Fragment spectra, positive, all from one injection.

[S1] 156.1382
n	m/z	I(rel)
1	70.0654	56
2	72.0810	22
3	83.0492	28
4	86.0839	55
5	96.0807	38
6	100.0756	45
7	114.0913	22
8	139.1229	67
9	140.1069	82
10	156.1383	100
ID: Ion C9H18NO+, likely [M+H]+ of C9H17NO; structure open. RT = 31 s.
Peaks: 70.0654 C4H8N+ | 72.0810 C4H10N+ | 83.0492 C5H7O+ | 96.0807 C6H10N+ | 100.0756 C5H10NO+ | 114.0913 C6H12NO+ | 140.1069 C8H14NO+ | 156.1383 C9H18NO+ (precursor)

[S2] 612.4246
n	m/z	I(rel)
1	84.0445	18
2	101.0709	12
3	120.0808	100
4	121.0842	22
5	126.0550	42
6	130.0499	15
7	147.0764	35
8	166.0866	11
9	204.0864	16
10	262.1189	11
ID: Fragments with one fitting formula: 166.0866 C9H12NO2+, 147.0764 C5H11N2O3+, 130.0499 C5H8NO3+, 126.0550 C6H8NO2+, 120.0808 C8H10N+, 101.0709 C4H9N2O+, 84.0445 C4H6NO+. Often a marker: 120.0808 (phenylalanine immonium), 84.0445 (glutamate or glutamine fragment); isomers are possible. No confident formula. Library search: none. RT = 30 s

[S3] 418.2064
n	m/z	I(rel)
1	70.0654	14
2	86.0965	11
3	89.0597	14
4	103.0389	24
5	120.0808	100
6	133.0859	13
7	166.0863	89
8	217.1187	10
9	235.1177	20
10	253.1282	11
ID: Fragments with one fitting formula: 120.0808 C8H10N+, 103.0389 C4H7O3+, 89.0597 C4H9O2+, 86.0965 C5H12N+, 70.0654 C4H8N+. Often a marker: 120.0808 (phenylalanine immonium); isomers are possible. No confident formula. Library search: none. RT = 31 s

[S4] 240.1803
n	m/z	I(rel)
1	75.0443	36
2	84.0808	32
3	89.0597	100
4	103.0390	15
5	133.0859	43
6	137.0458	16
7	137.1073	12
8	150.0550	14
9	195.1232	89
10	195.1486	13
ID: Tentative composition C10H26NO5+. RT = 32 s.
Peaks: 75.0443 C3H7O2+ | 84.0808 C5H10N+ | 89.0597 C4H9O2+ | 103.0390 C4H7O3+ | 195.1232 C8H19O5+

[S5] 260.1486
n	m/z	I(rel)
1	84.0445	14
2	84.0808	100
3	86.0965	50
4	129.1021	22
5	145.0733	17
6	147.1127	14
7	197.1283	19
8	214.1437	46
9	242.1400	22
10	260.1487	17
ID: Tentative composition C12H22NO5+. RT = 26 s.
Peaks: 84.0445 C4H6NO+ | 84.0808 C5H10N+ | 86.0965 C5H12N+ | 214.1437 C11H20NO3+ | 260.1487 C12H22NO5+ (precursor)

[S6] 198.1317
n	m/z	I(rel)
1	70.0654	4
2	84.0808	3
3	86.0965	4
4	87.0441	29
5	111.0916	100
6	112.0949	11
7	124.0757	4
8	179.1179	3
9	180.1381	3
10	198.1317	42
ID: Ion formula C10H17N2O2+; adduct and structure open. What was isolated is the M+1 isotope of that ion. RT = 33 s

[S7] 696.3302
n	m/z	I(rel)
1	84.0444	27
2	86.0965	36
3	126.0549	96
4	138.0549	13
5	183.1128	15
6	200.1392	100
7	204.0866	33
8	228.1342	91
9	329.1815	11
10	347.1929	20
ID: Ion C28H50N5O15+, likely [M+H]+ of C28H49N5O15; structure open. RT = 35 s.
Peaks: 84.0444 C4H6NO+ | 86.0965 C5H12N+ | 126.0549 C6H8NO2+ | 138.0549 C7H8NO2+ | 183.1128 C9H15N2O2+ | 200.1392 C9H18N3O2+ | 204.0866 C8H14NO5+ | 228.1342 C10H18N3O3+ | 347.1929 C14H27N4O6+
Ranked candidates for C28H49N5O15 [M+H]+: CC(=O)NC1C(NC(=O)CC(N)C(=O)NC(CC(C)C)C(=O)NC(C(=O)O)C(C)OC2OC(C)C(O)C(O)C2O)OC(CO)C(O)C1O (in silico): 0.12 | none of these: 0.88

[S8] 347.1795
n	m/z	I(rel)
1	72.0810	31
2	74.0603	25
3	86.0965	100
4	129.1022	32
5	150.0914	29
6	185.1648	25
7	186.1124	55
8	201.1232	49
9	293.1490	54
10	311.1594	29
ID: Tentative composition C15H27N2O7+. A better scan would help confirm this. RT = 32 s.
Peaks: 72.0810 C4H10N+ | 74.0603 C3H8NO+ | 86.0965 C5H12N+ | 129.1022 C6H13N2O+ | 150.0914 C9H12NO+ | 185.1648 C10H21N2O+ | 186.1124 C9H16NO3+ | 201.1232 C9H17N2O3+ | 293.1490 C15H21N2O4+ | 311.1594 C15H23N2O5+

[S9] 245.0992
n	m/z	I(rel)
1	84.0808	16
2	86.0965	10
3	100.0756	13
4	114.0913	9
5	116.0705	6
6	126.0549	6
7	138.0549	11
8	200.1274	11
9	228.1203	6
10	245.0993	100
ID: Fragments with one fitting formula: 138.0549 C7H8NO2+, 126.0549 C6H8NO2+, 116.0705 C5H10NO2+, 114.0913 C6H12NO+, 100.0756 C5H10NO+, 86.0965 C5H12N+, 84.0808 C5H10N+. Often a marker: 86.0965 (leucine or isoleucine immonium), 84.0808 (lysine or pipecolate immonium); isomers are possible. No confident formula. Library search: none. RT = 24 s

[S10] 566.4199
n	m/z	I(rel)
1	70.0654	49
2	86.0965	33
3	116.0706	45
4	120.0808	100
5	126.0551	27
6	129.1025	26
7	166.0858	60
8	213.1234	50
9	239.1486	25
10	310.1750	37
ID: Fragments with one fitting formula: 129.1025 C6H13N2O+, 126.0551 C6H8NO2+, 120.0808 C8H10N+, 116.0706 C5H10NO2+, 86.0965 C5H12N+, 70.0654 C4H8N+. Often a marker: 120.0808 (phenylalanine immonium), 86.0965 (leucine or isoleucine immonium), 70.0654 (proline immonium); isomers are possible. No confident formula. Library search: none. RT = 30 s

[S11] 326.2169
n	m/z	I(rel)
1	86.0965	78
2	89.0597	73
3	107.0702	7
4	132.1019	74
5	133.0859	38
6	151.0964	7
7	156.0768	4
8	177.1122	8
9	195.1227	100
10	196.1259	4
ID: Tentative composition C14H32NO7+. This ion alone may not settle the call. RT = 25 s.
Peaks: 86.0965 C5H12N+ | 89.0597 C4H9O2+ | 107.0702 C4H11O3+ | 132.1019 C6H14NO2+ | 151.0964 C6H15O4+ | 177.1122 C8H17O4+ | 195.1227 C8H19O5+

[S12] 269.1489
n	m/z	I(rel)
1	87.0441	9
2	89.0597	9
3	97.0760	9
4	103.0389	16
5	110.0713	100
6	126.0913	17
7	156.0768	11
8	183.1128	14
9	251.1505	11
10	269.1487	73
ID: Fragments with one fitting formula: 126.0913 C7H12NO+, 110.0713 C5H8N3+, 103.0389 C4H7O3+, 97.0760 C5H9N2+, 89.0597 C4H9O2+, 87.0441 C4H7O2+. Often a marker: 110.0713 (histidine immonium); isomers are possible. No confident formula. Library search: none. RT = 35 s

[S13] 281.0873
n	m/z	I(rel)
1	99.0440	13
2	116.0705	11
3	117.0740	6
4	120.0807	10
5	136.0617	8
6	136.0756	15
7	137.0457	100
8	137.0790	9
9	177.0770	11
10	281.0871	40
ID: Tentative formulas, best first: C11H13N4O5+, score 0.57. If right, neutral C11H12N4O5, [M+H]+. If C11H13N4O5+: fragments: 177.0770 C8H9N4O+, 137.0457 C5H5N4O+, 136.0756 C8H10NO+, 120.0807 C8H10N+, 116.0705 C5H10NO2+, 99.0440 C5H7O2+. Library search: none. RT = 27 s

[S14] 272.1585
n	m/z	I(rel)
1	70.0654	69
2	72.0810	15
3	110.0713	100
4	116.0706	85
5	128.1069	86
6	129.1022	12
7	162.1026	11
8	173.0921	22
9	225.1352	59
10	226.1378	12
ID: Fragments with one fitting formula: 129.1022 C6H13N2O+, 128.1069 C7H14NO+, 116.0706 C5H10NO2+, 110.0713 C5H8N3+, 72.0810 C4H10N+, 70.0654 C4H8N+. Often a marker: 110.0713 (histidine immonium), 70.0654 (proline immonium); isomers are possible. No confident formula. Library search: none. RT = 34 s

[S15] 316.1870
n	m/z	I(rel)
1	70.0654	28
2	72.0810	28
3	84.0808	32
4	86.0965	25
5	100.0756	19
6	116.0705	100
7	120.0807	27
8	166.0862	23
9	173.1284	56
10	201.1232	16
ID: [M+H]+ of C14H25N3O5; a weak lead is Thr-Val-Pro, CC(C)C(NC(=O)C(N)C(C)O)C(=O)N1CCCC1C(=O)O or something close to it. RT = 33 s.
Peaks: 70.0654 C4H8N+ | 72.0810 C4H10N+ | 84.0808 C5H10N+ | 86.0965 C5H12N+ | 100.0756 C5H10NO+ | 116.0705 C5H10NO2+ | 120.0807 C8H10N+ | 166.0862 C9H12NO2+ | 173.1284 C8H17N2O2+ | 201.1232 C9H17N2O3+
Ranked candidates for C14H25N3O5 [M+H]+: Thr-Val-Pro, CC(C)C(NC(=O)C(N)C(C)O)C(=O)N1CCCC1C(=O)O: 0.23 | Val-Thr-Pro, CC(C)C(N)C(=O)NC(C(=O)N1CCCC1C(=O)O)C(C)O: 0.09 | none of these: 0.68

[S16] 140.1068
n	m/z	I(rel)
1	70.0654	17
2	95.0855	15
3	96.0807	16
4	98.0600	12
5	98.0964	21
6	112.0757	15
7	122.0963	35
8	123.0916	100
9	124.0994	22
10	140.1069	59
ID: Ion C8H14NO+, likely [M+H]+ of C8H13NO; structure open. RT = 25 s.
Peaks: 70.0654 C4H8N+ | 95.0855 C7H11+ | 96.0807 C6H10N+ | 98.0600 C5H8NO+ | 98.0964 C6H12N+ | 112.0757 C6H10NO+ | 122.0963 C8H12N+ | 140.1069 C8H14NO+ (precursor)

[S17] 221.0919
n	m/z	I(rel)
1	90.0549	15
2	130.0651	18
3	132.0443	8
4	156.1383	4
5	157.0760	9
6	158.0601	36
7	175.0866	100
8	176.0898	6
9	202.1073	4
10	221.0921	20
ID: Tentatively Oxindolylalanine, NC(CC1C(=O)Nc2ccccc21)C(=O)O (C11H12N2O3, [M+H]+). RT = 30 s.
Peaks: 90.0549 C3H8NO2+ | 130.0651 C9H8N+ | 132.0443 C8H6NO+ | 157.0760 C10H9N2+ | 158.0601 C10H8NO+ | 175.0866 C10H11N2O+ | 221.0921 C11H13N2O3+ (precursor)
Ranked candidates for C11H12N2O3 [M+H]+: Oxindolylalanine, NC(CC1C(=O)Nc2ccccc21)C(=O)O: 0.62 | O=C(O)C1CC2c3ccccc3NOC2N1: 0.04 | 2-(3-amino-2-oxo-3,4-dihydro-1H-quinolin-4-yl)acetic acid, NC1C(=O)Nc2ccccc2C1CC(=O)O: 0.04 | O=C(O)C1CC2(O)c3ccccc3NC2N1: 0.03 | none of these: 0.27

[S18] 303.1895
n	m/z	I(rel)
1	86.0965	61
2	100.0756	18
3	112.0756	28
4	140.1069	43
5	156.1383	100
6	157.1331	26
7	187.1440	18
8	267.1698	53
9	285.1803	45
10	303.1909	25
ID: Precursor loses H2O to 285.1803. Fragments with one fitting formula: 156.1383 C9H18NO+, 140.1069 C8H14NO+, 112.0756 C6H10NO+, 100.0756 C5H10NO+, 86.0965 C5H12N+. Often a marker: 86.0965 (leucine or isoleucine immonium); isomers are possible. No confident formula. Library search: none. RT = 29 s

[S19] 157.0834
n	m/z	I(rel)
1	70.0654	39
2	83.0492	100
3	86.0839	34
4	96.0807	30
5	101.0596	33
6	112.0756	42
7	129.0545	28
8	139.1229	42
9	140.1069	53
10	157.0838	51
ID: Fragments with one fitting formula: 112.0756 C6H10NO+, 101.0596 C5H9O2+, 83.0492 C5H7O+. No confident formula. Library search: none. RT = 35 s

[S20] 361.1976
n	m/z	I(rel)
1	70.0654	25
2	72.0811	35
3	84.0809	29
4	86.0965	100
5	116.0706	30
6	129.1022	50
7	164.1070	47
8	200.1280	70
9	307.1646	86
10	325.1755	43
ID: Tentative composition C16H29N2O7+. RT = 36 s.
Peaks: 70.0654 C4H8N+ | 72.0811 C4H10N+ | 84.0809 C5H10N+ | 86.0965 C5H12N+ | 116.0706 C5H10NO2+ | 129.1022 C6H13N2O+ | 164.1070 C10H14NO+ | 200.1280 C10H18NO3+ | 307.1646 C16H23N2O4+ | 325.1755 C16H25N2O5+

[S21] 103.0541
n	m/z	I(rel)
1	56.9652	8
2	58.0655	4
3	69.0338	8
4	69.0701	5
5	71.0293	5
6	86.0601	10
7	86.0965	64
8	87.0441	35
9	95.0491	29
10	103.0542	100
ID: No confident formula. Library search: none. RT = 26 s

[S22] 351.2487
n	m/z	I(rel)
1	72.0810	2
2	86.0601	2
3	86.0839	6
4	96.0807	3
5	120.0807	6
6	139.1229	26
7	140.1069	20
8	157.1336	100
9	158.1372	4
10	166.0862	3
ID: Fragments with one fitting formula: 157.1336 C8H17N2O+, 140.1069 C8H14NO+, 139.1229 C8H15N2+, 120.0807 C8H10N+. Tentative formulas, best first: C16H35N2O6+, score 0.30. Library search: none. RT = 28 s

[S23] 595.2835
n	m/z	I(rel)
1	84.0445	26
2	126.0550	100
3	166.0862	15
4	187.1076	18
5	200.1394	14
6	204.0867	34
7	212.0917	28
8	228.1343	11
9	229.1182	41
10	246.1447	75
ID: Ion C24H43N4O13+, likely [M+H]+ of C24H42N4O13; structure open. RT = 36 s.
Peaks: 84.0445 C4H6NO+ | 126.0550 C6H8NO2+ | 166.0862 C9H12NO2+ | 187.1076 C8H15N2O3+ | 200.1394 C9H18N3O2+ | 204.0867 C8H14NO5+ | 212.0917 C10H14NO4+ | 228.1343 C10H18N3O3+ | 229.1182 C10H17N2O4+ | 246.1447 C10H20N3O4+

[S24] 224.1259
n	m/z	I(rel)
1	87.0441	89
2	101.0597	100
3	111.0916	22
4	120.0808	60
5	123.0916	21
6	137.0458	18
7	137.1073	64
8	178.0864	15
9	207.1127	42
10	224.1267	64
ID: Tentative composition C10H19NNaO3+. This ion alone may not settle the call. RT = 30 s.
Peaks: 87.0441 C4H7O2+ | 101.0597 C5H9O2+ | 120.0808 C8H10N+ | 224.1267 C10H19NNaO3+ (precursor)

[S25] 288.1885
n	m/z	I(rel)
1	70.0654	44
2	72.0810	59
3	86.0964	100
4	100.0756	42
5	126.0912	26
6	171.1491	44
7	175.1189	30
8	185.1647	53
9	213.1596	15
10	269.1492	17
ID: Fragments with one fitting formula: 86.0964 C5H12N+, 72.0810 C4H10N+, 70.0654 C4H8N+. Often a marker: 86.0964 (leucine or isoleucine immonium), 70.0654 (proline immonium); isomers are possible. No confident formula. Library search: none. RT = 33 s

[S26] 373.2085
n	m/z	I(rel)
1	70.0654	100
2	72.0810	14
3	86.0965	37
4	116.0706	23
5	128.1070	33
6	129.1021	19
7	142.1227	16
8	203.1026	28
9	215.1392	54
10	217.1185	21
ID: Ion C16H29N4O6+, likely [M+H]+ of C16H28N4O6; structure open. RT = 37 s.
Peaks: 70.0654 C4H8N+ | 72.0810 C4H10N+ | 86.0965 C5H12N+ | 116.0706 C5H10NO2+ | 128.1070 C7H14NO+ | 129.1021 C6H13N2O+ | 142.1227 C8H16NO+ | 203.1026 C8H15N2O4+ | 215.1392 C10H19N2O3+ | 217.1185 C9H17N2O4+

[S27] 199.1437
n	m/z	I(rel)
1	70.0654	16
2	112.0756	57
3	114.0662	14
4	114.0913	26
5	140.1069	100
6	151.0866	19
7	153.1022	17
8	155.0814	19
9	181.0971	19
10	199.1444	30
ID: Ion C10H19N2O2+, likely [M+H]+ of C10H18N2O2; structure open. RT = 26 s.
Peaks: 70.0654 C4H8N+ | 112.0756 C6H10NO+ | 114.0913 C6H12NO+ | 140.1069 C8H14NO+ | 151.0866 C8H11N2O+ | 153.1022 C8H13N2O+ | 155.0814 C7H11N2O2+ | 199.1444 C10H19N2O2+ (precursor)

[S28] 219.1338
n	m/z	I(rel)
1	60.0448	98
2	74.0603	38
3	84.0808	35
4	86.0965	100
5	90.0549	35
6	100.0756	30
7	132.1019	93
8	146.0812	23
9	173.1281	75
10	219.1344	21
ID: [M+H]+ of C9H18N2O4; a weak lead is Serylleucine, CC(C)CC(NC(=O)C(N)CO)C(=O)O or something close to it. Likely class: Carboxylic acids and derivatives. RT = 25 s.
Peaks: 60.0448 C2H6NO+ | 74.0603 C3H8NO+ | 84.0808 C5H10N+ | 86.0965 C5H12N+ | 90.0549 C3H8NO2+ | 100.0756 C5H10NO+ | 132.1019 C6H14NO2+ | 146.0812 C6H12NO3+ | 173.1281 C8H17N2O2+ | 219.1344 C9H19N2O4+ (precursor)
Ranked candidates for C9H18N2O4 [M+H]+: Serylleucine, CC(C)CC(NC(=O)C(N)CO)C(=O)O: 0.19 | Ser-Ile, CCC(C)C(NC(=O)C(N)CO)C(=O)O: 0.19 | none of these: 0.62

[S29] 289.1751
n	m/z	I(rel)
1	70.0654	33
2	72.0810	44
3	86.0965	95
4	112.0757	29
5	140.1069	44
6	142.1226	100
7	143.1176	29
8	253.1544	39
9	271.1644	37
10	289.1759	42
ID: Ion C13H25N2O5+, likely [M+H]+ of C13H24N2O5; structure open. A better scan would help confirm this. RT = 26 s.
Peaks: 70.0654 C4H8N+ | 72.0810 C4H10N+ | 86.0965 C5H12N+ | 112.0757 C6H10NO+ | 140.1069 C8H14NO+ | 142.1226 C8H16NO+ | 143.1176 C7H15N2O+ | 253.1544 C13H21N2O3+ | 271.1644 C13H23N2O4+ | 289.1759 C13H25N2O5+ (precursor)

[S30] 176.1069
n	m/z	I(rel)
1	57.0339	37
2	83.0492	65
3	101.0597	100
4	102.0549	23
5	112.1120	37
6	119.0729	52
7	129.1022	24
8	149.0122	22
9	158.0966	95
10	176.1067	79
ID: Ion formula C11H14NO+; adduct and structure open. RT = 36 s.
Peaks: 57.0339 C3H5O+ | 83.0492 C5H7O+ | 119.0729 C8H9N+• | 158.0966 C11H12N+ | 176.1067 C11H14NO+ (precursor)

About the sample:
Organism: Homo sapiens
Acquired on: Q Exactive
Study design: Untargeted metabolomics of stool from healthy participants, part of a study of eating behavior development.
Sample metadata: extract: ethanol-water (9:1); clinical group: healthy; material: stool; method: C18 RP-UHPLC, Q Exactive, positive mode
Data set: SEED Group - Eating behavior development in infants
Tags: Metabolomics
